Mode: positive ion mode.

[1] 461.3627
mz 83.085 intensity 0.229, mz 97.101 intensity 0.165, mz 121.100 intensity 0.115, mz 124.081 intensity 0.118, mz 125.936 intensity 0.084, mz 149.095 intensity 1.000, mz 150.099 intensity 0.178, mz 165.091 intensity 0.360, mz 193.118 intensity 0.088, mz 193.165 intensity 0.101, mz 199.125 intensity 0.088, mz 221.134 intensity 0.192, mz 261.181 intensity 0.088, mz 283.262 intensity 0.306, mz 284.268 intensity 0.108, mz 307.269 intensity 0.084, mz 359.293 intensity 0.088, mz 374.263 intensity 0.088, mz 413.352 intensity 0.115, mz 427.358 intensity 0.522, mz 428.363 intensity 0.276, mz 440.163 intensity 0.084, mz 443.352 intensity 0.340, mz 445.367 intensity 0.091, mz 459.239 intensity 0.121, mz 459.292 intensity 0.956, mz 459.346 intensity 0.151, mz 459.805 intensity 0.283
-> The ion is C29H49O4+. Eluted at 7.4 min.

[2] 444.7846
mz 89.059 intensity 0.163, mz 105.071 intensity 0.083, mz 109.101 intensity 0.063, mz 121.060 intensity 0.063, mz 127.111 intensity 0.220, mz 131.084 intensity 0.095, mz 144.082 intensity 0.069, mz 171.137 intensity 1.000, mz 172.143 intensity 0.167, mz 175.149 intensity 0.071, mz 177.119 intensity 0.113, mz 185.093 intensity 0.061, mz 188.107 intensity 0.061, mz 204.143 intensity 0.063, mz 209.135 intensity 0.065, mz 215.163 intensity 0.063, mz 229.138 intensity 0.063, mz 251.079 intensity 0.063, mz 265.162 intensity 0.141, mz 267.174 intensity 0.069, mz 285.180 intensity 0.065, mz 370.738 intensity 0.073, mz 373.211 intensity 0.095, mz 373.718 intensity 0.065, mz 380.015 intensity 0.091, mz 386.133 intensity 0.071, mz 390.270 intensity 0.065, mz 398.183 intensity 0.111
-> By mass alone: 109.101 C8H13+, 89.059 C4H9O2+. Often a marker: 89.059 (polyethylene glycol unit); isomers are possible. Eluted at 5.0 min.

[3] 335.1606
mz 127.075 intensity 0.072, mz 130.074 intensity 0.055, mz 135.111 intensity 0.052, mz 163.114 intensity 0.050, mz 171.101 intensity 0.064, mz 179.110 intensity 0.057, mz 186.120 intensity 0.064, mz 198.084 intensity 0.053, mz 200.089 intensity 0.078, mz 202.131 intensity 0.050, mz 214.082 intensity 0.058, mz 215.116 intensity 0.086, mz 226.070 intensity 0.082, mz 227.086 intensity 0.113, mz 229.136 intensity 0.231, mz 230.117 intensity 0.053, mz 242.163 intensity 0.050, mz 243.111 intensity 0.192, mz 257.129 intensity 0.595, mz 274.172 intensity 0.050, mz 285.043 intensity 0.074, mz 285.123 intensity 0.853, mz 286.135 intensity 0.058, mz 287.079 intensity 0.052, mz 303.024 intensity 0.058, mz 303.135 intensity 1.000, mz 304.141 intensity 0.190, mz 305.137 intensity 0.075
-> Precursor loses CH4O to 303.135. Formula candidates: C17H23N2O5+, score 0.30. Eluted at 3.4 min.

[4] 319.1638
mz 93.074 intensity 0.052, mz 131.086 intensity 0.034, mz 162.092 intensity 0.038, mz 162.146 intensity 0.036, mz 171.122 intensity 0.036, mz 174.095 intensity 0.042, mz 186.051 intensity 0.038, mz 187.149 intensity 0.033, mz 228.821 intensity 0.031, mz 229.134 intensity 0.177 "C14H17N2O+ loss of C3H6O3", mz 230.140 intensity 0.087, mz 242.140 intensity 0.101 "C15H18N2O+•", mz 252.036 intensity 0.045, mz 257.130 intensity 0.061, mz 259.145 intensity 0.066, mz 269.131 intensity 0.038, mz 274.160 intensity 0.058, mz 285.124 intensity 0.037, mz 289.154 intensity 0.104 "C16H21N2O3+ loss of CH2O", mz 300.151 intensity 0.040, mz 301.156 intensity 1.000 "C17H21N2O3+ loss of H2O", mz 302.156 intensity 0.239, mz 317.140 intensity 0.036
-> Likely formula C17H22N2O4 ([M+H]+, ion C17H23N2O4+). This scan alone may not settle the call. Eluted at 3.9 min.

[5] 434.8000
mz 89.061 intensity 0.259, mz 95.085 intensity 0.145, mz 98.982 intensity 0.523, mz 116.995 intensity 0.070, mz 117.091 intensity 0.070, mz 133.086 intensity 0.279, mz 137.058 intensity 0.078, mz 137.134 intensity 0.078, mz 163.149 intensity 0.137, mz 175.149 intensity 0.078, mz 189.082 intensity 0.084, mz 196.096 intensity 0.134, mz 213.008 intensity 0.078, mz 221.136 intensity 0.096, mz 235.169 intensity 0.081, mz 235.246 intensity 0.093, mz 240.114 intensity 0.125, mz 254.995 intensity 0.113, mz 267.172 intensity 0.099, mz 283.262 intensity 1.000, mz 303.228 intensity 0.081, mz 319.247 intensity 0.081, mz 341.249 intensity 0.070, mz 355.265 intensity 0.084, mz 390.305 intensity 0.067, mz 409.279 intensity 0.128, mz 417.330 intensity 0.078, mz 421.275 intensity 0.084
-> By mass alone: 163.149 C12H19+, 117.091 C6H13O2+, 95.085 C7H11+. Eluted at 7.4 min.

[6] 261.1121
mz 91.055 intensity 0.052, mz 105.072 intensity 0.175, mz 113.056 intensity 0.095, mz 115.042 intensity 0.088, mz 116.075 intensity 0.060, mz 117.068 intensity 0.056, mz 121.064 intensity 0.080 "C8H9O+", mz 131.049 intensity 0.123 "C9H7O+", mz 132.052 intensity 0.106, mz 132.105 intensity 0.054, mz 138.093 intensity 0.080, mz 145.066 intensity 0.050, mz 149.059 intensity 0.788 "C9H9O2+", mz 150.067 intensity 0.078, mz 151.110 intensity 0.050, mz 159.077 intensity 0.127, mz 177.051 intensity 0.106, mz 199.095 intensity 0.048, mz 200.086 intensity 0.102, mz 215.107 intensity 0.121 "C14H15O2+ loss of CH2O2", mz 227.142 intensity 0.063, mz 236.886 intensity 0.058, mz 243.103 intensity 0.060 "C15H15O3+ loss of H2O", mz 243.216 intensity 0.058, mz 247.090 intensity 0.050, mz 255.089 intensity 0.069, mz 258.014 intensity 0.076, mz 261.111 intensity 1.000 "precursor"
-> Likely formula C15H16O4 ([M+H]+, ion C15H17O4+). Eluted at 3.6 min.

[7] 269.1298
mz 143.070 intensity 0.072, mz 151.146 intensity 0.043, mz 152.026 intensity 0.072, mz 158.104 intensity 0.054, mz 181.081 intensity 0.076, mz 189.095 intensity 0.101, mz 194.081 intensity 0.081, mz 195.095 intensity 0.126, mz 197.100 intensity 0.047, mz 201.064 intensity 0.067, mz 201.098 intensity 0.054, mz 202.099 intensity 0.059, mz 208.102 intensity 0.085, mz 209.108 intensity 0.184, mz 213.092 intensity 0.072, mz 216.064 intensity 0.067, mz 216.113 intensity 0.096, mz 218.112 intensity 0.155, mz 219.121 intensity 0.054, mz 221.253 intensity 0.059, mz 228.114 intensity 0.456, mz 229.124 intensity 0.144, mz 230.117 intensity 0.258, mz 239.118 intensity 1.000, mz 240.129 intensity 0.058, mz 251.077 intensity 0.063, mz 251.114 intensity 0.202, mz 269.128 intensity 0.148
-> Precursor loses CH2O to 239.118, C2H4O2 to 209.108. Formula candidates: C16H17N2O2+, score 0.18. Eluted at 6.6 min.

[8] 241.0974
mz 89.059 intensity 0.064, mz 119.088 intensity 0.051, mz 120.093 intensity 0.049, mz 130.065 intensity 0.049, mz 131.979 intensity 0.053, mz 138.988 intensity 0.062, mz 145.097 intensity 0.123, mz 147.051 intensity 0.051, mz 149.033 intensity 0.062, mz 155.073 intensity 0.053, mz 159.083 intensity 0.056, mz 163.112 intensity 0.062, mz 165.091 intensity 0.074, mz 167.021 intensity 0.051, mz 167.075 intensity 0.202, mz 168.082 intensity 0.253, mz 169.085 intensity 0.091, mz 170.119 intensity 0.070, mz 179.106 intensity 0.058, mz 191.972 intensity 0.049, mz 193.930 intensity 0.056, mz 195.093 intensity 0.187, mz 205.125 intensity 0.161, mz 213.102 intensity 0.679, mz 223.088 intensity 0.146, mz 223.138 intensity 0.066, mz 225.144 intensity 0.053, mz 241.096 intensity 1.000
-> The ion is C14H13N2O2+. Eluted at 2.7 min.

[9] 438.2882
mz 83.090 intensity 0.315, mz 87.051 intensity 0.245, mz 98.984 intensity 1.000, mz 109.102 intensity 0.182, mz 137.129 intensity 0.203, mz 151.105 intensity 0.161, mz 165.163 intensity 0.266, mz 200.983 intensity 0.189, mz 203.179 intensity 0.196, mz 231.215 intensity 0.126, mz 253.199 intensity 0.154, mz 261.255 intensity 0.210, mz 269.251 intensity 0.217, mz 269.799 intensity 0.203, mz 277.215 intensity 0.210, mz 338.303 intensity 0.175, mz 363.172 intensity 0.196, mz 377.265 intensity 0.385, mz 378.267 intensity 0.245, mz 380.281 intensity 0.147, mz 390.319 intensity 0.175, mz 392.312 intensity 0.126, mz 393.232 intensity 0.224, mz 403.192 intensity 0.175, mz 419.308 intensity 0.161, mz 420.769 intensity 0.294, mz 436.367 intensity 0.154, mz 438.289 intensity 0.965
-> Precursor loses C2H4O2 to 378.267. By mass alone: 165.163 C12H21+, 109.102 C8H13+. Eluted at 7.3 min.

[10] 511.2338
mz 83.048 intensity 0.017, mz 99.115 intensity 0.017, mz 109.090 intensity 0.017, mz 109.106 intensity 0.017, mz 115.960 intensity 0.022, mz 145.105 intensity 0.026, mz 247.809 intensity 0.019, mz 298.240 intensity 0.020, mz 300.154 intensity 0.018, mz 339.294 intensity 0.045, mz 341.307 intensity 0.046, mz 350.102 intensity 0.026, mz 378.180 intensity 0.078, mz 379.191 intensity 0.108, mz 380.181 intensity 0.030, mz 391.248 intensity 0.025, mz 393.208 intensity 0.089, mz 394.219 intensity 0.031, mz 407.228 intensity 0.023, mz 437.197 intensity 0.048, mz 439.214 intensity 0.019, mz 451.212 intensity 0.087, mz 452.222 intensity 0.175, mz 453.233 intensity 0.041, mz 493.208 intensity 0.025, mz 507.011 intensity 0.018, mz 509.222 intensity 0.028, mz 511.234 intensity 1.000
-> Precursor loses C2H4O2 to 451.212, C5H8O4 to 379.191. Eluted at 6.0 min.

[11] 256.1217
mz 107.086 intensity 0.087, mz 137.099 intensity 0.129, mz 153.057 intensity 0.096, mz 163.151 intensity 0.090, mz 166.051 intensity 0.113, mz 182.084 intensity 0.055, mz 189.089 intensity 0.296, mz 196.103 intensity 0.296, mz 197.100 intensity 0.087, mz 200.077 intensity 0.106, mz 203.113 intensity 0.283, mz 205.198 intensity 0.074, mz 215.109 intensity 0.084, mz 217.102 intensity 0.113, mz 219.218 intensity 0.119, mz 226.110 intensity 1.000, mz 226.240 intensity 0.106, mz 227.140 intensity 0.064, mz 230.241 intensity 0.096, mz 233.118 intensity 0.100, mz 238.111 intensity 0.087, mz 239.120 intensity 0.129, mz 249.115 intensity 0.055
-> Precursor loses CH2O to 226.110. By mass alone: 107.086 C8H11+. Eluted at 6.0 min.

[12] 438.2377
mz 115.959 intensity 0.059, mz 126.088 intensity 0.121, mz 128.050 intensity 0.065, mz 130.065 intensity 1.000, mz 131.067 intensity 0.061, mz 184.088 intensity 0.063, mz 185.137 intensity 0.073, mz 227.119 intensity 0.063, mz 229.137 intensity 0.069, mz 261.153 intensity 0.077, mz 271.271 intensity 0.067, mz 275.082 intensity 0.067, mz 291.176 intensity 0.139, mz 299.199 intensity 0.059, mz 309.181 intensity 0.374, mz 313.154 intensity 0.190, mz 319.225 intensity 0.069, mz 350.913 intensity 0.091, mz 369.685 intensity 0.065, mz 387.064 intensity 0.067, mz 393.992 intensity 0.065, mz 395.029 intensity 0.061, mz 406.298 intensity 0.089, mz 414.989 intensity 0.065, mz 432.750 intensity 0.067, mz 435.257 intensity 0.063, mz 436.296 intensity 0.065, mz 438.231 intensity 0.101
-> By mass alone: 130.065 C9H8N+, 128.050 C9H6N+. Often a marker: 130.065 (indole methylene); isomers are possible. Eluted at 3.9 min.

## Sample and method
Source: Homo sapiens
MS platform: maXis
Study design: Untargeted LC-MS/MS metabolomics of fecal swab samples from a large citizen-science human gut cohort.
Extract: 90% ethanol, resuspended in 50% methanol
Material: feces
Clinical group: healthy
Project: AmericanGut3K dataset
Tags: Fecal
Repository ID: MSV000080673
